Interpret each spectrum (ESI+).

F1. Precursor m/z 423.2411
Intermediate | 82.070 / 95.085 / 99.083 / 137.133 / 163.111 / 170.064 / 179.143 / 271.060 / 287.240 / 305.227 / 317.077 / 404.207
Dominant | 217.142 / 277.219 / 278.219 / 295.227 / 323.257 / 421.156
Ion formula probably C20H39O7S+. This scan alone may not settle the call. Retention time: 5.0 min.

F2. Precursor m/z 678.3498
Intermediate | 86.096 [C5H12N+] / 158.106 / 185.134 [C11H21S+] / 214.127 [C11H20NOS+] / 225.174 / 337.255 / 420.335 [C22H46NO6+] / 463.269 / 481.282 / 499.283 [C30H43O4S+] / 554.238 / 659.299
Dominant | 462.266 [C22H40NO9+] / 480.277 / 498.306 / 516.298 [C26H46NO7S+] / 536.233 / 537.243
[M+H]+ of C32H55NO12S; a weak lead is CC(CCC(=O)NCCS(=O)(=O)O)C1CCC2C3C(O)CC4CC(OC5OC(CO)C(O)C(O)C5O)CCC4(C)C3CC(O)C12C or something close to it. This scan alone may not settle the call. Estimated probability 0.51. Retention time: 4.2 min.
Chance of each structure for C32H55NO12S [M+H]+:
  CC(CCC(=O)NCCS(=O)(=O)O)C1CCC2C3C(O)CC4CC(OC5OC(CO)C(O)C(O)C5O)CCC4(C)C3CC(O)C12C 0.10
  not listed 0.90

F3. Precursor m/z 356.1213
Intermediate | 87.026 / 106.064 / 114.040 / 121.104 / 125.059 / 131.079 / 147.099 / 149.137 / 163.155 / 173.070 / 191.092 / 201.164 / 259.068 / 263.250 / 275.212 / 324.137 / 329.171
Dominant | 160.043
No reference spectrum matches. Formula: undetermined. Fragments with one fitting formula: 163.155 C6H19N4O+. Retention time: 4.3 min.

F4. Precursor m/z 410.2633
Minor | 116.052 / 129.103 [C6H13N2O+] / 169.121 [C10H17O2+] / 211.044 / 351.137 / 400.672
Intermediate | 116.068 / 120.082 [C8H10N+] / 197.138 / 211.151 / 267.145 / 267.207 [C15H27N2O2+] / 276.282 / 311.222 [C18H31O4+] / 391.211
Dominant | 168.138 [C10H18NO+] / 196.134 [C11H18NO2+] / 295.203 [C16H27N2O3+]
C21H36N3O5+; most likely C21H35N3O5 as [M+H]+. No structure assigned. Class: Carboxylic acids and derivatives. This scan alone may not settle the call. Estimated probability 0.92. Retention time: 4.2 min.

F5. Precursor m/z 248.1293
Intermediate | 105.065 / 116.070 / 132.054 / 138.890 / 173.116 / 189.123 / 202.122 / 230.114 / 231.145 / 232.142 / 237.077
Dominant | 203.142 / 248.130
Composition C14H18NO3+; not identified further. This scan alone may not settle the call. Retention time: 3.8 min.

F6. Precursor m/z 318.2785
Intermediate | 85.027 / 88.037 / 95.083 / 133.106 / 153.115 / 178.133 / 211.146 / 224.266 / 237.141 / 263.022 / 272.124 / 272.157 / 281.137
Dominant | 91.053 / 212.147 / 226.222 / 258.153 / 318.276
Composition C21H36NO+; not identified further. This scan alone may not settle the call. Much of the strong signal is not assigned to this ion. Retention time: 4.9 min.

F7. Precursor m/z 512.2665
Intermediate | 125.097 [C8H13O+] / 157.101 [C12H13+] / 208.064 [C7H14NO4S+] / 337.255 / 353.246 [C24H33O2+] / 387.247 / 394.191 [C17H32NO7S+] / 462.273 / 466.267 / 476.247 [C26H38NO5S+] / 497.283
Dominant | 126.021 [C2H8NO3S+] / 448.254 [C25H38NO4S+] / 478.255 / 480.273 / 494.256 [C26H40NO6S+] / 496.273 / 512.267 [C26H42NO7S+ precursor]
Ion formula probably C26H42NO7S+. Estimated probability 0.61. Retention time: 4.2 min.

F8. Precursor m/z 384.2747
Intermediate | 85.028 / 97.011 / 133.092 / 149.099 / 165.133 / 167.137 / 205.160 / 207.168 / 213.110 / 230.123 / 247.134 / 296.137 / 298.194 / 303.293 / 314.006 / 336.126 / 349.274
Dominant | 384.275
Ion formula probably C21H38NO5+. Retention time: 5.0 min.

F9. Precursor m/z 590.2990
Intermediate | 86.096 [C5H12N+] / 120.082 [C8H10N+] / 187.149 / 203.120 / 209.136 [C13H21S+] / 217.132 [C13H17N2O+] / 227.142 [C16H19O+] / 229.155 [C11H21N2O3+] / 245.126 [C9H17N4O4+] / 423.903 / 424.239 / 462.268 / 570.241 / 587.993 / 588.353
Dominant | 213.125 / 587.365 / 590.298 [C29H44N5O6S+ precursor]
C29H44N5O6S+; most likely C29H43N5O6S as [M+H]+. No structure assigned. This scan alone may not settle the call. Estimated probability 0.81. Retention time: 4.0 min.

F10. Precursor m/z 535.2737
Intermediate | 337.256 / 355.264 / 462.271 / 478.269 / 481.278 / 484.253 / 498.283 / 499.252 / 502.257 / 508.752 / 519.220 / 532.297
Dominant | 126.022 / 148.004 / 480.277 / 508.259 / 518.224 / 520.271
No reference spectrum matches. Formula: undetermined. Precursor loses HCN to 508.259, 2 H2O to 499.252. Retention time: 3.9 min.

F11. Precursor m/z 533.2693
Minor | 181.161 / 309.222 / 319.231 / 379.320 / 484.272 / 513.297
Intermediate | 126.023 / 142.939 / 325.196 [C16H30NaO5+] / 358.202 / 358.251 / 366.256 / 390.185 / 397.310 / 412.307 / 531.295
Dominant | 357.240 [C21H34NaO3+] / 533.271 [C27H42NaO9+ precursor]
Ion formula probably C27H42NaO9+. This scan alone may not settle the call. Estimated probability 0.90. Retention time: 4.7 min.

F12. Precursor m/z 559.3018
Minor | 375.300 / 430.215 / 461.189 [C18H34N2NaO8S+] / 478.285 / 520.318 / 556.312
Intermediate | 290.213 / 319.226 / 374.230 / 376.209 / 417.386 / 500.220 / 505.237 / 556.251 / 557.284 / 557.322
Dominant | 148.006 [C4H6NO3S+] / 559.301 [C25H48N2NaO8S+ precursor]
C25H48N2NaO8S+; most likely C25H48N2O8S as [M+Na]+. No structure assigned. Class: Fatty Acyls. Another ion of the same compound would help confirm this. Estimated probability 0.83. Retention time: 4.7 min.

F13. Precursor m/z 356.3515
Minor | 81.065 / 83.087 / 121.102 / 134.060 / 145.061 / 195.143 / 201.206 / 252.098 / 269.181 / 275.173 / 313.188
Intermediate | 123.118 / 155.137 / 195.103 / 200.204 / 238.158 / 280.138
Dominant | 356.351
Ion formula probably C22H46NO2+. This scan alone may not settle the call. Retention time: 4.7 min.

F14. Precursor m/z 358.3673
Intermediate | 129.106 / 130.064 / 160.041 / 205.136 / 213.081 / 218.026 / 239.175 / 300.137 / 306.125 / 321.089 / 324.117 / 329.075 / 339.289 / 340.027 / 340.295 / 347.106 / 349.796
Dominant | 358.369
Ion formula probably C22H48NO2+. This scan alone may not settle the call. Retention time: 4.6 min.

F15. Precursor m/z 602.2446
Intermediate | 153.056 [C8H9O3+] / 157.100 / 196.043 [C9H10NO2S+] / 229.160 / 339.176 / 348.257 [C18H38NO3S+] / 466.271 / 483.290 / 505.268 [C25H45O6S2+] / 522.284 [C26H45NNaO6S+] / 526.263 / 572.186 / 599.298 / 600.267
Dominant | 148.003 / 486.266 / 487.267 / 504.272 [C26H43NNaO5S+]
Likely Taurochenodeoxycholic acid 3-sulfate, CC(CCC(=O)NCCS(=O)(=O)O)C1CCC2C3C(O)CC4CC(OS(=O)(=O)O)CCC4(C)C3CCC12C or a close isomer (C26H45NO9S2, [M+Na]+). Class: Steroids and steroid derivatives. Estimated probability 0.73. Retention time: 4.4 min.
Chance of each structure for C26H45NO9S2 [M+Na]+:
  Taurochenodeoxycholic acid 3-sulfate, CC(CCC(=O)NCCS(=O)(=O)O)C1CCC2C3C(O)CC4CC(OS(=O)(=O)O)CCC4(C)C3CCC12C 0.14
  Taurochenodeoxycholic acid 7-sulfate, CC(CCC(=O)NCCS(=O)(=O)O)C1CCC2C3C(OS(=O)(=O)O)CC4CC(O)CCC4(C)C3CCC12C 0.13
  taurodeoxycholic acid 3-sulfate, CC(CCC(=O)NCCS(=O)(=O)O)C1CCC2C3CCC4CC(OS(=O)(=O)O)CCC4(C)C3CC(O)C12C 0.06
  not listed 0.67

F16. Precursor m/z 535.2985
Intermediate | 121.104 / 126.017 [C5H4NO3+] / 337.249 / 395.254 / 410.288 [C23H40NO5+] / 413.267 / 463.271 / 480.273 / 481.241 / 498.286 / 500.217 / 502.253 / 516.297 / 520.267
Dominant | 148.004 / 462.267 / 484.247 / 535.304 [C25H47N2O8S+ precursor]
Ion formula probably C25H47N2O8S+. This scan alone may not settle the call. Estimated probability 0.66. Retention time: 4.5 min.
Chance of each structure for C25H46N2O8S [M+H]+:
  C[N+](C)(C)CC(CC(=O)[O-])OC(=O)CCCCCCCC=CCCCCCC(=O)NCCS(=O)(=O)O (in silico) 0.13
  not listed 0.87

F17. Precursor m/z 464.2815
Intermediate | 85.066 [C5H9O+] / 126.023 [C2H8NO3S+] / 147.105 / 161.131 [C12H17+] / 202.167 / 208.068 / 213.125 [C15H17O+] / 241.195 [C18H25+] / 255.218 / 274.115 / 297.254 [C22H33+] / 339.264 / 364.141 / 461.264 / 462.194 / 462.325
Dominant | 462.270 / 464.286 [C26H42NO4S+ precursor]
Ion formula probably C26H42NO4S+. Possibly formed in the source. Estimated probability 0.67. Retention time: 4.5 min.

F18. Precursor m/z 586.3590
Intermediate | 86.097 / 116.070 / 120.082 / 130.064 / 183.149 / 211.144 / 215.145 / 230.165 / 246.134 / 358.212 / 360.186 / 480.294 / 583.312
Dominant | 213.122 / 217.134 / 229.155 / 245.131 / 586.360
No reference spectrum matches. Formula: undetermined. Fragments with one fitting formula: 116.070 C5H10NO2+, 86.097 C5H12N+. Retention time: 4.0 min.

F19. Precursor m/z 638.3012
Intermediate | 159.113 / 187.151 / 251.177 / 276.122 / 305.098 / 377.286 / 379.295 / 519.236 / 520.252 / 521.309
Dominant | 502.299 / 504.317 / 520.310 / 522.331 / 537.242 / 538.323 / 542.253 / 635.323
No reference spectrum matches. Formula: undetermined. Retention time: 4.6 min.

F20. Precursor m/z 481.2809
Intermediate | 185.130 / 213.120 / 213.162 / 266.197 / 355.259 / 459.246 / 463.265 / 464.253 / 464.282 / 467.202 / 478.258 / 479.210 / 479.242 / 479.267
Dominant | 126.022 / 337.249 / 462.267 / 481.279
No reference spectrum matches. Candidate ion formulas, none certain: C27H37N4O4+ (76% of fragment height). Precursor loses NH3 to 464.253. Retention time: 4.1 min.

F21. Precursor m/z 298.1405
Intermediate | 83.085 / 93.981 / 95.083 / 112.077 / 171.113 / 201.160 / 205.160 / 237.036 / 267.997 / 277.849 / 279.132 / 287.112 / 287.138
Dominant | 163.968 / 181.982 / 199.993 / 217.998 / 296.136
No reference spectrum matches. Formula: undetermined. Fragments with one fitting formula: 112.077 C6H10NO+, 83.085 C6H11+. Retention time: 3.9 min.

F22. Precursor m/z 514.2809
Intermediate | 161.046 / 171.118 [C13H15+] / 174.059 [C7H12NO2S+] / 195.120 [C12H19S+] / 208.062 / 213.069 [C17H9+] / 235.147 [C18H19+] / 287.083 / 324.137 / 333.092 / 460.243 / 480.280 / 496.276 [C26H42NO6S+] / 512.250 / 512.329
Dominant | 160.043 [C6H10NO2S+] / 335.240 / 478.262 [C26H40NO5S+]
Composition C26H44NO7S+; not identified further. This scan alone may not settle the call. Estimated probability 0.91. Retention time: 4.3 min.
Chance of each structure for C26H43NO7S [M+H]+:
  7-oxo-taurodeoxycholate, CC(CCC(=O)NCCS(=O)(=O)O)C1CCC2C3C(=O)CC4CC(O)CCC4(C)C3CC(O)C12C 0.24
  CC(CCC(=O)C(CN)S(=O)(=O)O)C1CCC2C3C(=O)CC4CC(O)CCC4(C)C3CC(O)C12C 0.03
  not listed 0.73

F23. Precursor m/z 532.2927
Intermediate | 126.022 [C2H8NO3S+] / 197.133 [C15H17+] / 208.065 [C7H14NO4S+] / 317.223 [C24H29+] / 335.238 / 355.268 [C21H39O2S+] / 461.262 / 462.268 / 480.276 / 496.272 [C26H42NO6S+] / 498.282 / 499.250 / 514.281 [C26H44NO7S+] / 518.224
Dominant | 460.250 [C26H38NO4S+] / 478.262 [C26H40NO5S+] / 479.262 [C23H43O8S+] / 532.288 [C26H46NO8S+ precursor]
C26H46NO8S+; most likely C26H45NO8S as [M+H]+. No structure assigned. Class: Steroids and steroid derivatives. Estimated probability 0.89. Retention time: 3.9 min.
Chance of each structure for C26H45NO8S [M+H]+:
  CC(CCC(=O)NCCS(=O)(=O)O)C1CCC2C3C(O)CC4C(O)C(O)CCC4(C)C3CC(O)C12C 0.05
  CC(CCC(=O)NCCS(=O)(=O)O)C1CCC2C3C(O)C(O)C4CC(O)CCC4(C)C3CC(O)C12C (in silico) 0.04
  CC(CCC(=O)NCCS(=O)(=O)O)C1CCC2(O)C3C(O)CC4CC(O)CC(O)C4(C)C3CCC12C 0.04
  not listed 0.87

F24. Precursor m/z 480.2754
Intermediate | 126.021 [C2H8NO3S+] / 143.087 [C11H11+] / 159.118 [C12H15+] / 173.131 [C13H17+] / 181.101 [C14H13+] / 199.152 [C12H23S+] / 203.148 [C11H23OS+] / 259.143 / 285.179 / 295.250 / 304.200 / 337.250 [C24H33O+] / 463.263 / 478.216 / 478.264
Dominant | 303.194 [C19H27O3+] / 462.264 [C26H40NO4S+] / 480.277 [C26H42NO5S+ precursor]
Ion formula probably C26H42NO5S+. This scan alone may not settle the call. Estimated probability 0.88. Retention time: 3.6 min.

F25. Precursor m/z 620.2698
Minor | 217.133 [C13H17N2O+] / 396.263 / 462.271 / 602.196
Intermediate | 148.004 / 319.239 / 395.255 / 484.250 / 485.247 / 502.258 / 503.258 / 522.275 / 538.284 / 539.289 / 618.232 / 620.273 [C29H42N5O8S+ precursor]
Dominant | 520.271 / 521.272
Ion formula probably C29H42N5O8S+. This scan alone may not settle the call. Estimated probability 0.67. Retention time: 3.8 min.
Chance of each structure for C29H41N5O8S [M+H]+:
  CSCCC(NC(=O)C(N)CCC(=O)O)C(=O)N1CCCC1C(=O)NC(Cc1ccccc1)C(=O)N1CCCC1C(=O)O (in silico) 0.14
  not listed 0.86

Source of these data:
Organism: Mus musculus
MS platform: maXis
Study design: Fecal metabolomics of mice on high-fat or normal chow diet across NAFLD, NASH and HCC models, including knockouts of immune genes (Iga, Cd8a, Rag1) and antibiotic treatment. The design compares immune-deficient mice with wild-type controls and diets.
Sample metadata: antibiotics: ampicillin, vancomycin, neomycin, metronidazole; strain: C57Bl/6; material: feces; treatment: high-fat diet; health: NASH, obesity, ABX; method: reverse phase C18, ESI positive, maXis Impact HD; extract: ethanol-water (9:1); time: 6 months
Study: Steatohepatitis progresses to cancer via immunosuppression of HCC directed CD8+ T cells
